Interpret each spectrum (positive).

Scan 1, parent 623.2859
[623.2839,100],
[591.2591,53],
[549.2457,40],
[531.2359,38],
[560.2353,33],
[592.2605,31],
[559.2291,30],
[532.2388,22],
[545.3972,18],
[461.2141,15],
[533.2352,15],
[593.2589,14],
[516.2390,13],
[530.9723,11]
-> Ion formula probably C36H39N4O6+. Confidence 0.58. Observed at 487 s.
Assigned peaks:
  516.2390 = C31H34NO6+ (loss of C5H5N3)
  549.2457 = C33H33N4O4+ (loss of C3H6O2)
  591.2591 = C35H35N4O5+ (loss of CH4O)
  623.2839 = C36H39N4O6+ precursor
Structure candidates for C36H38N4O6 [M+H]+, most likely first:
  C=Cc1c2[nH]c(c1C)C=C1NC(=C3c4[nH]c(c(C)c4C(=O)C3C(=O)OC)C=c3[nH]c(c(C=O)c3CC)=C2)C(CCC(=O)OC)C1C (0.10)
  COC(=O)CCC1=C(C)C2=NC1=CC1=NC(=CC3=NC(=Cc4[nH]c(c(=C(C)O)c4C)=C2)C(C(C)=O)=C3C)C(C)=C1CCC(=O)OC (0.07)
  COC(=O)CCC1=C(C)c2cc3[nH]c(cc4[nH]c(cc5nc(cc1n2)C(CCC(=O)OC)=C5C)c(C1CO1)c4C)c(C1CO1)c3C (0.06)
  COC(=O)CCC1=C(C)c2cc3[nH]c(cc4nc(cc5[nH]c(cc1n2)c(CCC(=O)OC)c5C)C(C1CO1)=C4C)c(C1CO1)c3C (0.04)
  COC(=O)CCc1c(C)c2cc3nc(cc4nc(cc5[nH]c(cc1[nH]2)c(CCC(=O)OC)c5C)C(CC=O)=C4C)C(CC=O)=C3C (0.03)
  none of these (0.70)

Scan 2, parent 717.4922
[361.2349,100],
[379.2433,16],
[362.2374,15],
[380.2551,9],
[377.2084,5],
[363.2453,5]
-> Ion formula probably C42H69O9+. Confidence 0.62. Observed at 341 s.
Assigned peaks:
  361.2349 = C22H33O4+
  377.2084 = C25H29O3+
  379.2433 = C29H31+

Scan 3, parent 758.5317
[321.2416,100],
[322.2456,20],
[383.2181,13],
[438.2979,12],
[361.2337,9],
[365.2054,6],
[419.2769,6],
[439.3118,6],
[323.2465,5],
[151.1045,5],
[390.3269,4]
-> Tentatively the lipid PE 36:3;O (C41H76NO9P, [M+H]+). Confidence 0.58. Observed at 383 s.
Assigned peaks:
  321.2416 = C20H33O3+
  383.2181 = C17H36O7P+
  419.2769 = C25H39O5+
  438.2979 = C21H45NO6P+

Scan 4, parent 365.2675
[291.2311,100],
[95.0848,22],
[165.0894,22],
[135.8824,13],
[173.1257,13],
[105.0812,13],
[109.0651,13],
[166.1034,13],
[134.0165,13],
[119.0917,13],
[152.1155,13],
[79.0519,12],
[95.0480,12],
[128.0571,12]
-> C22H37O4+; most likely C22H36O4 as [M+H]+. No structure assigned. Some main peaks are unassigned, so the spectrum may be mixed. Observed at 456 s.

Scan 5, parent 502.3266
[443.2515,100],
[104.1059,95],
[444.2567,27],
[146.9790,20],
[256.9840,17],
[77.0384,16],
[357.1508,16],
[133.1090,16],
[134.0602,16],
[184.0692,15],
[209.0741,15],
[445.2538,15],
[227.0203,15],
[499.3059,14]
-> Tentatively the lipid LPC O-16:1 (C24H50NO6P, [M+Na]+). Observed at 365 s.

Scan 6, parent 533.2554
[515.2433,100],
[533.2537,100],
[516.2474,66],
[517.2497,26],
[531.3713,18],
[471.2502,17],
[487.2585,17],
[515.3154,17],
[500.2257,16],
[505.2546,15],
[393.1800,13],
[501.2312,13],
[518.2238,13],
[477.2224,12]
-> Mass differences fit H2O to 515.2433, CH4O to 501.2312. Observed at 489 s.

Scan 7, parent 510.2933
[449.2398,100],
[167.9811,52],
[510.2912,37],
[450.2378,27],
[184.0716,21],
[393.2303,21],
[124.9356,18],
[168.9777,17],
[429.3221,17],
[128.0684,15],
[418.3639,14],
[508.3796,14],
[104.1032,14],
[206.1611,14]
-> Not annotated. Observed at 420 s.

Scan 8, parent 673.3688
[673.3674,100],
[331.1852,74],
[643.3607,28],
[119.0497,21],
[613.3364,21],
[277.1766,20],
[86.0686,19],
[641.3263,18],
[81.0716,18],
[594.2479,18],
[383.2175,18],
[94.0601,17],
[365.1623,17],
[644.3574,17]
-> Mass differences fit CH2O to 643.3607. Observed at 351 s.

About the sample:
Organism or sample type: Porites
Acquired on: maXis
Study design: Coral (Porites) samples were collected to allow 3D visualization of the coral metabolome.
Material: coral tissue
Study: 3D Coral Metabolomics
